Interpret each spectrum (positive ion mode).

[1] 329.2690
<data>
<ion moz="67.0546" ab="20" annotation="C5H7+"/>
<ion moz="69.0702" ab="33" annotation="C5H9+"/>
<ion moz="81.0701" ab="60" annotation="C6H9+"/>
<ion moz="83.0857" ab="24" annotation="C6H11+"/>
<ion moz="93.0700" ab="24" annotation="C7H9+"/>
<ion moz="95.0856" ab="85" annotation="C7H11+"/>
<ion moz="97.0649" ab="36" annotation="C6H9O+"/>
<ion moz="97.1014" ab="21" annotation="C7H13+"/>
<ion moz="99.0440" ab="18" annotation="C5H7O2+"/>
<ion moz="105.0701" ab="17" annotation="C8H9+"/>
<ion moz="107.0857" ab="48" annotation="C8H11+"/>
<ion moz="109.1014" ab="66" annotation="C8H13+"/>
<ion moz="111.0807" ab="25" annotation="C7H11O+"/>
<ion moz="113.0600" ab="23" annotation="C6H9O2+"/>
<ion moz="121.1016" ab="42" annotation="C9H13+"/>
<ion moz="123.0808" ab="52" annotation="C8H11O+"/>
<ion moz="123.1171" ab="30" annotation="C9H15+"/>
<ion moz="125.0964" ab="28" annotation="C8H13O+"/>
<ion moz="135.1172" ab="31" annotation="C10H15+ (C9H22O4 lost)"/>
<ion moz="137.0965" ab="44" annotation="C9H13O+ (C10H24O3 lost)"/>
<ion moz="147.1171" ab="21" annotation="C11H15+ (C8H22O4 lost)"/>
<ion moz="159.1171" ab="24" annotation="C12H15+ (C7H22O4 lost)"/>
<ion moz="161.1325" ab="17" annotation="C12H17+ (C7H20O4 lost)"/>
<ion moz="195.1386" ab="23"/>
<ion moz="255.1599" ab="21"/>
<ion moz="261.2219" ab="20" annotation="C18H29O+ (CH8O3 lost)"/>
<ion moz="279.2320" ab="100" annotation="C18H31O2+ (CH6O2 lost)"/>
<ion moz="280.2354" ab="22"/>
</data>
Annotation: C19H37O4+; most likely C19H36O4 as [M+H]+. No structure assigned. Estimated probability 0.82. RT 263 s.

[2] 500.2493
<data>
<ion moz="81.0702" ab="4" annotation="C6H9+"/>
<ion moz="85.0287" ab="5" annotation="C4H5O2+"/>
<ion moz="95.0856" ab="6" annotation="C7H11+"/>
<ion moz="121.1017" ab="3"/>
<ion moz="123.0807" ab="3"/>
<ion moz="126.0222" ab="27"/>
<ion moz="128.0180" ab="7"/>
<ion moz="141.0187" ab="14" annotation="C6H5O4+"/>
<ion moz="151.0756" ab="100" annotation="C9H11O2+"/>
<ion moz="152.0790" ab="10"/>
<ion moz="163.0755" ab="9" annotation="C10H11O2+"/>
<ion moz="175.0756" ab="13" annotation="C11H11O2+"/>
<ion moz="191.1071" ab="35" annotation="C12H15O2+"/>
<ion moz="192.1109" ab="5"/>
<ion moz="203.1077" ab="5" annotation="C13H15O2+"/>
<ion moz="208.0643" ab="4"/>
<ion moz="209.1332" ab="4" annotation="C16H17+"/>
<ion moz="261.1858" ab="4"/>
<ion moz="271.1693" ab="15" annotation="C18H23O2+"/>
<ion moz="289.1800" ab="60" annotation="C18H25O3+"/>
<ion moz="290.1837" ab="12"/>
<ion moz="291.0866" ab="4"/>
<ion moz="307.1906" ab="10" annotation="C18H27O4+ (C6H11NO6 lost)"/>
<ion moz="319.2429" ab="3"/>
<ion moz="320.2464" ab="4"/>
<ion moz="337.2526" ab="6"/>
<ion moz="338.2558" ab="7"/>
<ion moz="463.2715" ab="5"/>
</data>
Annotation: C24H38NO10+; most likely C24H34O10 as [M+NH4]+. No structure assigned. Estimated probability 0.70. RT 225 s.

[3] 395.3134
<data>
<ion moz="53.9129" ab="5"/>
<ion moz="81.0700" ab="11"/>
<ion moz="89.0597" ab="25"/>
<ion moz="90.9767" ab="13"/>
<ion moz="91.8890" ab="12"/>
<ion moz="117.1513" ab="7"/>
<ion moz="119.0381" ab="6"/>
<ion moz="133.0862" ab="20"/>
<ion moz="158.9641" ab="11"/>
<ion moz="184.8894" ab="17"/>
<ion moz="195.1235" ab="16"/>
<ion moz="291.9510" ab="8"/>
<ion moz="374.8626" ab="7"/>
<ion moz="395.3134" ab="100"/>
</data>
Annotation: Tentative composition C22H44NaO4+. RT 411 s.

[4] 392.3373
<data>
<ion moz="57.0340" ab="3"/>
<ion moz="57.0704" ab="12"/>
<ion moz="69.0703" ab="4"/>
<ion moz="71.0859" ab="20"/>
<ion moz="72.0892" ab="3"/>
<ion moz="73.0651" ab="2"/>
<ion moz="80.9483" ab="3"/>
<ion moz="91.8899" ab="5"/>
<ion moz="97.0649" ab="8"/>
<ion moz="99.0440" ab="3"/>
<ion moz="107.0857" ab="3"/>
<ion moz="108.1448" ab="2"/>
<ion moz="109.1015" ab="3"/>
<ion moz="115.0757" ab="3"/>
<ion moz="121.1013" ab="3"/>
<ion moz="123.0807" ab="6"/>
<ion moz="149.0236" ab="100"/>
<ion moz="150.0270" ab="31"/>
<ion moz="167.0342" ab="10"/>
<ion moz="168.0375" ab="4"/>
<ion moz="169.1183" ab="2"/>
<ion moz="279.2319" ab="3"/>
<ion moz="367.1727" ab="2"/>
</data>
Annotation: Low-mass fragments fit 123.0807 C8H11O+, 97.0649 C6H9O+, 71.0859 C5H11+, 57.0704 C4H9+. No formula scored well. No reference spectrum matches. RT 262 s.

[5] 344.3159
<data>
<ion moz="60.0449" ab="100" annotation="C2H6NO+"/>
<ion moz="67.0547" ab="15" annotation="C5H7+"/>
<ion moz="69.0703" ab="14" annotation="C5H9+"/>
<ion moz="80.9481" ab="9"/>
<ion moz="81.0701" ab="9" annotation="C6H9+"/>
<ion moz="83.0857" ab="14" annotation="C6H11+"/>
<ion moz="89.0599" ab="16"/>
<ion moz="90.9767" ab="16"/>
<ion moz="91.8887" ab="7"/>
<ion moz="95.0856" ab="12" annotation="C7H11+"/>
<ion moz="97.0650" ab="10" annotation="C6H9O+"/>
<ion moz="99.0442" ab="10" annotation="C5H7O2+"/>
<ion moz="99.0804" ab="11" annotation="C6H11O+"/>
<ion moz="101.0599" ab="8" annotation="C5H9O2+"/>
<ion moz="109.1015" ab="20" annotation="C8H13+"/>
<ion moz="111.0442" ab="6" annotation="C6H7O2+"/>
<ion moz="111.0804" ab="9" annotation="C7H11O+"/>
<ion moz="113.0599" ab="12" annotation="C6H9O2+"/>
<ion moz="113.0962" ab="8" annotation="C7H13O+"/>
<ion moz="121.1015" ab="13" annotation="C9H13+"/>
<ion moz="123.0808" ab="7" annotation="C8H11O+"/>
<ion moz="123.1170" ab="12" annotation="C9H15+"/>
<ion moz="125.0964" ab="10" annotation="C8H13O+"/>
<ion moz="133.0863" ab="11"/>
<ion moz="133.1014" ab="7" annotation="C10H13+"/>
<ion moz="135.1171" ab="7" annotation="C10H15+"/>
<ion moz="137.1326" ab="8" annotation="C10H17+"/>
<ion moz="308.2949" ab="28" annotation="C20H38NO+ (2 H2O lost)"/>
</data>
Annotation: Tentative composition C20H42NO3+. Estimated probability 0.79. RT 285 s.

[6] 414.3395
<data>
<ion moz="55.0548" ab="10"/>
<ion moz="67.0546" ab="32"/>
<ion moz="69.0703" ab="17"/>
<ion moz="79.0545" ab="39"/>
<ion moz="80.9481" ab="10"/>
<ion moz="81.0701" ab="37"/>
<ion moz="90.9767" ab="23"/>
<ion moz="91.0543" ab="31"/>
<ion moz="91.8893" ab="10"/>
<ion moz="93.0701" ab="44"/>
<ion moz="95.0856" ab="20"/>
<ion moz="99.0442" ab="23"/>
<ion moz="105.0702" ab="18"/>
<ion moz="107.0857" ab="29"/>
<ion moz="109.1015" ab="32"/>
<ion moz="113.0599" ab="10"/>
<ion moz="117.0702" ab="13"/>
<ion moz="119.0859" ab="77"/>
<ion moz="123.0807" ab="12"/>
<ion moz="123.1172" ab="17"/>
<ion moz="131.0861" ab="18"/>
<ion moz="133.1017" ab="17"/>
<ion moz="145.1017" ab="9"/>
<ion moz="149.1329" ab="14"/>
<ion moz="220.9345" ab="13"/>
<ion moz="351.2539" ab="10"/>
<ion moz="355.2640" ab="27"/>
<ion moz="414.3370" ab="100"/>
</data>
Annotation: Low-mass fragments fit 149.1329 C11H17+, 145.1017 C11H13+, 133.1017 C10H13+, 131.0861 C10H11+, 123.1172 C9H15+, 123.0807 C8H11O+, 119.0859 C9H11+, 117.0702 C9H9+, 113.0599 C6H9O2+, 109.1015 C8H13+, 107.0857 C8H11+, 105.0702 C8H9+, 99.0442 C5H7O2+, 95.0856 C7H11+, 93.0701 C7H9+, 91.0543 C7H7+, 81.0701 C6H9+, 79.0545 C6H7+, 69.0703 C5H9+, 67.0546 C5H7+, 55.0548 C4H7+. No formula scored well. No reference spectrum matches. RT 317 s.

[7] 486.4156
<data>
<ion moz="56.0501" ab="4"/>
<ion moz="57.0705" ab="4" annotation="C4H9+"/>
<ion moz="60.0449" ab="100" annotation="C2H6NO+"/>
<ion moz="67.0548" ab="4"/>
<ion moz="69.0703" ab="4" annotation="C5H9+"/>
<ion moz="81.0702" ab="8" annotation="C6H9+"/>
<ion moz="83.0858" ab="5" annotation="C6H11+"/>
<ion moz="91.8904" ab="4"/>
<ion moz="95.0859" ab="5" annotation="C7H11+"/>
<ion moz="97.0651" ab="5" annotation="C6H9O+"/>
<ion moz="107.0859" ab="3"/>
<ion moz="109.1014" ab="7" annotation="C8H13+"/>
<ion moz="111.1171" ab="4"/>
<ion moz="121.1015" ab="4" annotation="C9H13+"/>
<ion moz="135.1176" ab="4"/>
<ion moz="139.1125" ab="4" annotation="C9H15O+"/>
<ion moz="198.1497" ab="10" annotation="C11H20NO2+"/>
<ion moz="230.1752" ab="62" annotation="C12H24NO3+"/>
<ion moz="231.1792" ab="6"/>
<ion moz="252.2688" ab="5" annotation="C17H34N+"/>
<ion moz="264.2691" ab="5" annotation="C18H34N+"/>
<ion moz="270.2794" ab="4"/>
<ion moz="282.2795" ab="31" annotation="C18H36NO+"/>
<ion moz="283.2824" ab="6"/>
<ion moz="300.2899" ab="48" annotation="C18H38NO2+ (C10H18O3 lost)"/>
<ion moz="301.2935" ab="8"/>
<ion moz="314.2770" ab="4"/>
<ion moz="486.4160" ab="41" annotation="C28H56NO5+ (precursor)"/>
</data>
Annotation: Tentative composition C28H56NO5+. Estimated probability 0.76. RT 338 s.

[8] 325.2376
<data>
<ion moz="62.0606" ab="91"/>
<ion moz="67.0546" ab="31" annotation="C5H7+"/>
<ion moz="69.0703" ab="38" annotation="C5H9+"/>
<ion moz="80.9482" ab="32"/>
<ion moz="81.0703" ab="87" annotation="C6H9+"/>
<ion moz="95.0857" ab="93" annotation="C7H11+"/>
<ion moz="97.1014" ab="51" annotation="C7H13+"/>
<ion moz="107.0859" ab="41" annotation="C8H11+"/>
<ion moz="109.1015" ab="80" annotation="C8H13+"/>
<ion moz="113.0598" ab="100" annotation="C6H9O2+"/>
<ion moz="119.0859" ab="33" annotation="C9H11+"/>
<ion moz="121.1016" ab="52" annotation="C9H13+"/>
<ion moz="123.0810" ab="50" annotation="C8H11O+"/>
<ion moz="123.1172" ab="41" annotation="C9H15+"/>
<ion moz="137.0967" ab="61" annotation="C9H13O+ (C10H20O3 lost)"/>
<ion moz="139.1123" ab="44" annotation="C9H15O+ (C10H18O3 lost)"/>
<ion moz="147.1172" ab="31" annotation="C11H15+ (C8H18O4 lost)"/>
<ion moz="151.1120" ab="37" annotation="C10H15O+ (C9H18O3 lost)"/>
<ion moz="151.1486" ab="87" annotation="C11H19+ (C8H14O4 lost)"/>
<ion moz="177.1279" ab="41" annotation="C12H17O+ (C7H16O3 lost)"/>
<ion moz="230.8682" ab="27"/>
<ion moz="261.2220" ab="80" annotation="C18H29O+ (CH2O2 + H2O lost)"/>
<ion moz="262.2246" ab="38"/>
<ion moz="279.2325" ab="43" annotation="C18H31O2+ (CH2O2 lost)"/>
<ion moz="289.2158" ab="98" annotation="C19H29O2+ (2 H2O lost)"/>
<ion moz="290.2197" ab="38"/>
<ion moz="307.2272" ab="59" annotation="C19H31O3+ (H2O lost)"/>
<ion moz="307.2646" ab="39"/>
</data>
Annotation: C19H33O4+; most likely C19H32O4 as [M+H]+. No structure assigned. Estimated probability 0.84. RT 304 s.

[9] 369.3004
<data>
<ion moz="57.0704" ab="13" annotation="C4H9+"/>
<ion moz="69.0703" ab="12" annotation="C5H9+"/>
<ion moz="71.0859" ab="9" annotation="C5H11+"/>
<ion moz="80.9481" ab="6"/>
<ion moz="83.0858" ab="6" annotation="C6H11+"/>
<ion moz="85.1013" ab="7" annotation="C6H13+"/>
<ion moz="89.0597" ab="5"/>
<ion moz="90.9768" ab="8"/>
<ion moz="91.8891" ab="9"/>
<ion moz="95.0856" ab="12" annotation="C7H11+"/>
<ion moz="96.9220" ab="8"/>
<ion moz="97.0651" ab="5" annotation="C6H9O+"/>
<ion moz="97.1013" ab="9" annotation="C7H13+"/>
<ion moz="97.9625" ab="6"/>
<ion moz="107.0856" ab="5" annotation="C8H11+"/>
<ion moz="109.1015" ab="8" annotation="C8H13+"/>
<ion moz="121.0651" ab="8" annotation="C8H9O+"/>
<ion moz="121.1017" ab="6" annotation="C9H13+"/>
<ion moz="123.1170" ab="11" annotation="C9H15+"/>
<ion moz="137.0965" ab="9" annotation="C9H13O+"/>
<ion moz="155.1069" ab="9" annotation="C9H15O2+"/>
<ion moz="165.0914" ab="7" annotation="C10H13O2+"/>
<ion moz="227.1281" ab="14" annotation="C12H19O4+ (C10H22 lost)"/>
<ion moz="297.9462" ab="5"/>
<ion moz="310.2821" ab="6"/>
<ion moz="311.2946" ab="100" annotation="C20H39O2+ (C2H2O2 lost)"/>
<ion moz="312.2987" ab="12"/>
<ion moz="333.2791" ab="6" annotation="C22H37O2+ (2 H2O lost)"/>
</data>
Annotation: C22H41O4+; most likely C22H40O4 as [M+H]+. No structure assigned. Estimated probability 0.84. RT 357 s.
Candidates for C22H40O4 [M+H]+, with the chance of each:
- 3-hexadecylidene-4-hydroxy-5-methoxy-5-methyloxolan-2-one, CCCCCCCCCCCCCCCC=C1C(=O)OC(C)(OC)C1O 0.06
- something else 0.94

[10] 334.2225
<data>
<ion moz="55.0548" ab="15" annotation="C4H7+"/>
<ion moz="67.0546" ab="44" annotation="C5H7+"/>
<ion moz="69.0702" ab="25" annotation="C5H9+"/>
<ion moz="79.0544" ab="13" annotation="C6H7+"/>
<ion moz="81.0701" ab="86" annotation="C6H9+"/>
<ion moz="82.0734" ab="12"/>
<ion moz="83.0857" ab="18" annotation="C6H11+"/>
<ion moz="85.0649" ab="12" annotation="C5H9O+"/>
<ion moz="91.0543" ab="12" annotation="C7H7+"/>
<ion moz="93.0700" ab="19" annotation="C7H9+"/>
<ion moz="95.0856" ab="95" annotation="C7H11+"/>
<ion moz="97.0649" ab="39" annotation="C6H9O+"/>
<ion moz="97.1013" ab="15" annotation="C7H13+"/>
<ion moz="107.0857" ab="22" annotation="C8H11+"/>
<ion moz="109.1014" ab="54" annotation="C8H13+"/>
<ion moz="111.0807" ab="11" annotation="C7H11O+"/>
<ion moz="119.0858" ab="17" annotation="C9H11+"/>
<ion moz="121.1015" ab="27" annotation="C9H13+"/>
<ion moz="123.1171" ab="36" annotation="C9H15+"/>
<ion moz="133.1016" ab="13" annotation="C10H13+"/>
<ion moz="135.1172" ab="23" annotation="C10H15+ (C6H17NO6 lost)"/>
<ion moz="137.1328" ab="13" annotation="C10H17+ (C6H15NO6 lost)"/>
<ion moz="147.1172" ab="14" annotation="C11H15+ (C5H17NO6 lost)"/>
<ion moz="161.1327" ab="16" annotation="C12H17+ (C4H15NO6 lost)"/>
<ion moz="243.2108" ab="12"/>
<ion moz="261.2214" ab="33"/>
<ion moz="279.2321" ab="100"/>
<ion moz="280.2356" ab="36"/>
</data>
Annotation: C16H32NO6+; most likely C16H28O6 as [M+NH4]+. No structure assigned. This scan alone may not settle the call. Estimated probability 0.89. RT 228 s.

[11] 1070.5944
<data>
<ion moz="64.0250" ab="5"/>
<ion moz="96.1147" ab="5"/>
<ion moz="109.8421" ab="6"/>
<ion moz="148.0041" ab="100"/>
<ion moz="161.1530" ab="6" annotation="C9H21O2+"/>
<ion moz="211.1137" ab="5" annotation="C10H20NaOS+"/>
<ion moz="276.9289" ab="6" annotation="C2H6NaO10S2+"/>
<ion moz="325.3295" ab="6"/>
<ion moz="337.2524" ab="11"/>
<ion moz="349.6572" ab="6"/>
<ion moz="361.7979" ab="6"/>
<ion moz="395.2555" ab="20"/>
<ion moz="413.2671" ab="30"/>
<ion moz="462.2664" ab="16"/>
<ion moz="484.2495" ab="17"/>
<ion moz="485.2497" ab="8"/>
<ion moz="502.2612" ab="11"/>
<ion moz="516.0343" ab="6"/>
<ion moz="520.2719" ab="14"/>
<ion moz="538.2823" ab="34"/>
<ion moz="539.2885" ab="11"/>
<ion moz="640.1882" ab="7"/>
<ion moz="645.5674" ab="6"/>
<ion moz="705.1359" ab="6"/>
</data>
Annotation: Tentative composition C52H93N3NaO14S2+. This ion alone may not settle the call. Estimated probability 0.70. RT 216 s.

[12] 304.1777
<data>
<ion moz="70.0290" ab="17" annotation="C3H4NO+"/>
<ion moz="70.0396" ab="5"/>
<ion moz="77.0020" ab="6"/>
<ion moz="84.0809" ab="12" annotation="C5H10N+"/>
<ion moz="86.0966" ab="44" annotation="C5H12N+"/>
<ion moz="90.9768" ab="18"/>
<ion moz="98.0602" ab="11" annotation="C5H8NO+"/>
<ion moz="120.0808" ab="8" annotation="C8H10N+ (C7H12N4O2 lost)"/>
<ion moz="127.0506" ab="11" annotation="C5H7N2O2+ (C10H15N3 lost)"/>
<ion moz="132.1021" ab="30" annotation="C6H14NO2+ (C9H8N4 lost)"/>
<ion moz="133.0766" ab="11" annotation="C8H9N2+ (C7H13N3O2 lost)"/>
<ion moz="143.1185" ab="7" annotation="C7H15N2O+ (C8H7N3O lost)"/>
<ion moz="145.0612" ab="12"/>
<ion moz="152.1049" ab="5"/>
<ion moz="173.0560" ab="8"/>
<ion moz="193.8782" ab="7"/>
<ion moz="195.8542" ab="8"/>
<ion moz="217.1339" ab="33" annotation="C13H17N2O+ (C2H5N3O lost)"/>
<ion moz="217.1435" ab="6"/>
<ion moz="238.9466" ab="7"/>
<ion moz="239.1390" ab="20" annotation="C10H17N5O2+•"/>
<ion moz="240.1340" ab="19"/>
<ion moz="245.1287" ab="100" annotation="C14H17N2O2+ (CH5N3 lost)"/>
<ion moz="246.1318" ab="13"/>
<ion moz="253.8804" ab="7"/>
<ion moz="286.1297" ab="6"/>
<ion moz="287.1501" ab="13" annotation="C15H19N4O2+ (NH3 lost)"/>
<ion moz="304.1786" ab="77" annotation="C15H22N5O2+ (precursor)"/>
</data>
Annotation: Tentative composition C15H22N5O2+. Estimated probability 0.64. RT 52 s.
Candidates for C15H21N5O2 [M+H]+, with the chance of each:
- N=C(N)NCCCC1NC(=O)C(Cc2ccccc2)NC1=O 0.41
- something else 0.59

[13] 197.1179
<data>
<ion moz="93.0702" ab="22" annotation="C7H9+ (C4H8O3 lost)"/>
<ion moz="95.0857" ab="23" annotation="C7H11+ (C4H6O3 lost)"/>
<ion moz="97.0650" ab="23" annotation="C6H9O+ (C5H8O2 lost)"/>
<ion moz="101.0599" ab="12" annotation="C5H9O2+ (C6H8O lost)"/>
<ion moz="105.0338" ab="10" annotation="C7H5O+ (C4H12O2 lost)"/>
<ion moz="106.9921" ab="27"/>
<ion moz="107.0859" ab="8" annotation="C8H11+ (C3H6O3 lost)"/>
<ion moz="109.0652" ab="14" annotation="C7H9O+ (C4H8O2 lost)"/>
<ion moz="109.1017" ab="21" annotation="C8H13+ (C3H4O3 lost)"/>
<ion moz="111.0808" ab="20" annotation="C7H11O+ (C4H6O2 lost)"/>
<ion moz="119.0859" ab="8" annotation="C9H11+ (C2H6O3 lost)"/>
<ion moz="121.1015" ab="16" annotation="C9H13+ (C2H4O3 lost)"/>
<ion moz="123.0807" ab="100" annotation="C8H11O+ (C3H6O2 lost)"/>
<ion moz="125.0030" ab="37"/>
<ion moz="133.1017" ab="10" annotation="C10H13+ (CH2O2 + H2O lost)"/>
<ion moz="135.0809" ab="12" annotation="C9H11O+ (C2H6O2 lost)"/>
<ion moz="135.1174" ab="8" annotation="C10H15+ (CH2O3 lost)"/>
<ion moz="137.0604" ab="13" annotation="C8H9O2+ (C3H8O lost)"/>
<ion moz="137.0966" ab="47" annotation="C9H13O+ (C2H4O2 lost)"/>
<ion moz="139.0757" ab="55" annotation="C8H11O2+ (C3H6O lost)"/>
<ion moz="153.0913" ab="11" annotation="C9H13O2+ (C2H4O lost)"/>
<ion moz="153.1390" ab="9"/>
<ion moz="158.0031" ab="31"/>
<ion moz="161.0963" ab="8" annotation="C11H13O+ (2 H2O lost)"/>
<ion moz="174.9855" ab="9"/>
<ion moz="176.0137" ab="16"/>
<ion moz="179.1072" ab="14" annotation="C11H15O2+ (H2O lost)"/>
<ion moz="197.1186" ab="10" annotation="C11H17O3+ (precursor)"/>
</data>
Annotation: Tentative composition C11H17O3+. Estimated probability 0.82. RT 151 s.

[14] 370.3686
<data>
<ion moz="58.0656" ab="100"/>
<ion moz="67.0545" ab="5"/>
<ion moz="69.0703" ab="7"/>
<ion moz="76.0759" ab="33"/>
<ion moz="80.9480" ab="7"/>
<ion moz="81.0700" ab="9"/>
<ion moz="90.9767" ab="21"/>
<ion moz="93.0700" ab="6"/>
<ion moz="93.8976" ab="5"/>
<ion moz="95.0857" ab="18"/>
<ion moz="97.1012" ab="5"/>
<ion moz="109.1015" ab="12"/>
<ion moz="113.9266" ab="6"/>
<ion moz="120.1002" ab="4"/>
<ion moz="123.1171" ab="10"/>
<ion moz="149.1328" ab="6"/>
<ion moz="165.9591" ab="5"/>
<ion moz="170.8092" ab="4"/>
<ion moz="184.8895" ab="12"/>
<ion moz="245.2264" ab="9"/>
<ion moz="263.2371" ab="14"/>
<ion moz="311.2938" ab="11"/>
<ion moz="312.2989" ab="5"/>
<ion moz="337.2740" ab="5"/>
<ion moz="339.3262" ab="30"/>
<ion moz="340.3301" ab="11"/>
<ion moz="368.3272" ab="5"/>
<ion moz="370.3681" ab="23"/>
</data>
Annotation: Neutral losses: CH5N to 339.3262. Low-mass fragments fit 149.1328 C11H17+, 123.1171 C9H15+, 109.1015 C8H13+, 95.0857 C7H11+, 93.0700 C7H9+, 81.0700 C6H9+, 76.0759 C3H10NO+, 69.0703 C5H9+, 67.0545 C5H7+, 58.0656 C3H8N+. Formula candidates: C23H48NO2+, score 0.40. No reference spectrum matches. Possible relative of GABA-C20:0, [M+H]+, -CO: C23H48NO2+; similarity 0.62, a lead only. RT 372 s.

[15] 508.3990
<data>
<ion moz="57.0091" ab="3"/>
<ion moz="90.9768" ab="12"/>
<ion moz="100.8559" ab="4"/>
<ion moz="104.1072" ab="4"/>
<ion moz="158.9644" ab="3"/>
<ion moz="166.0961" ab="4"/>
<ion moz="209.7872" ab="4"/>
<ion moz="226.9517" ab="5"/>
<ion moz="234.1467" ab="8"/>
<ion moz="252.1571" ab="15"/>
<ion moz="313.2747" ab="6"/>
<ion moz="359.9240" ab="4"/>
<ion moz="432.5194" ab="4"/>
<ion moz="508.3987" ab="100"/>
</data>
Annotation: Tentative composition C28H55NNaO5+. This ion alone may not settle the call. RT 338 s.

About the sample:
Organism or sample type: Mus musculus
MS platform: Q Exactive
Material: feces
Treatment: mono-colonized with Paraprevotella clara
Project: Mono-Colonized GF Reporter Mice
Repository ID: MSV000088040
